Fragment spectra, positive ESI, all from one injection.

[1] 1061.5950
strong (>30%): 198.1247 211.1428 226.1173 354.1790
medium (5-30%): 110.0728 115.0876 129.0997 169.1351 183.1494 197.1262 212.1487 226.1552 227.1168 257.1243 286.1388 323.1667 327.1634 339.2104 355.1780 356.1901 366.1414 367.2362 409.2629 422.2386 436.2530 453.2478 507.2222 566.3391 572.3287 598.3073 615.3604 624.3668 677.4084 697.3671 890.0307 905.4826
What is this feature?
Ion formula probably C54H79N10O12+. The selected precursor is its M+2 isotope peak. Confidence 0.62. RT 305 s.

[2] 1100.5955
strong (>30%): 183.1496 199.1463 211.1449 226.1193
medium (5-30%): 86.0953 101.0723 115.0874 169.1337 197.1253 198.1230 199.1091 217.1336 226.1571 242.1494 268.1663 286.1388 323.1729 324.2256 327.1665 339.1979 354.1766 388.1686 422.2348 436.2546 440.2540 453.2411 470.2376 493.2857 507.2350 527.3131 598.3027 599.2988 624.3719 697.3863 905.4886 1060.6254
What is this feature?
Low-mass fragments fit 169.1337 C9H17N2O+, 115.0874 C5H11N2O+. RT 306 s.

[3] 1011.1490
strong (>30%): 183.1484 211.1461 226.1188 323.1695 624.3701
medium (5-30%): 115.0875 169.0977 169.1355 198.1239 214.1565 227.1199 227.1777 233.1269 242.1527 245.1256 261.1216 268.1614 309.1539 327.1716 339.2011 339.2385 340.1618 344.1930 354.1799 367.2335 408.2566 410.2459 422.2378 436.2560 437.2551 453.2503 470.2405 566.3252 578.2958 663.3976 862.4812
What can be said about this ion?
Low-mass fragments fit 169.0977 C8H13N2O2+, 115.0875 C5H11N2O+. RT 318 s.

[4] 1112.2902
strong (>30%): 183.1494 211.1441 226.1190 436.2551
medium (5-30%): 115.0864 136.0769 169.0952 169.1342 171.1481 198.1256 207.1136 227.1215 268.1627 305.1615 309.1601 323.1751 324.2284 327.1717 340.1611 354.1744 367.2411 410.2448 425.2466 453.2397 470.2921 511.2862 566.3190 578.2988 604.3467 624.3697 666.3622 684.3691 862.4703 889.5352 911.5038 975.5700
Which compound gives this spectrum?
Low-mass fragments fit 169.1342 C9H17N2O+, 115.0864 C5H11N2O+. RT 321 s.

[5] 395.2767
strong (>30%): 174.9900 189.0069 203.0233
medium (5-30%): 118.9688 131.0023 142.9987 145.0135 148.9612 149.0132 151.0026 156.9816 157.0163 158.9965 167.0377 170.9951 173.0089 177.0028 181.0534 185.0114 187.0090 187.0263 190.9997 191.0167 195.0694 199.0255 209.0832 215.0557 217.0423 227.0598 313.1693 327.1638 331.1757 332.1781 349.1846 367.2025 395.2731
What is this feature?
Low-mass fragments fit 173.0089 C6H5O6+, 145.0135 C5H5O5+. RT 504 s.

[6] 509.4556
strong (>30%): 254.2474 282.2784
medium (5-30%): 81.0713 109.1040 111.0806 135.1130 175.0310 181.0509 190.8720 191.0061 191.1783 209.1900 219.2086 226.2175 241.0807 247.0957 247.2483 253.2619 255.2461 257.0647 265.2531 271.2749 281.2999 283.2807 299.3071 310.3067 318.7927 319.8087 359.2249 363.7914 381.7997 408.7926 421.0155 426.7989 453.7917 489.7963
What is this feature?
Low-mass fragments fit 135.1130 C5H15N2O2+, 111.0806 C7H11O+. RT 633 s.

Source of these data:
Organism: Homo sapiens
Acquired on: maXis
Run details: method: positive ESI, C18 RP-UPLC, maXis Impact, 10 uL injection; extract: methanol-water (4:1); clinical group: healthy; material: breast milk
Accession: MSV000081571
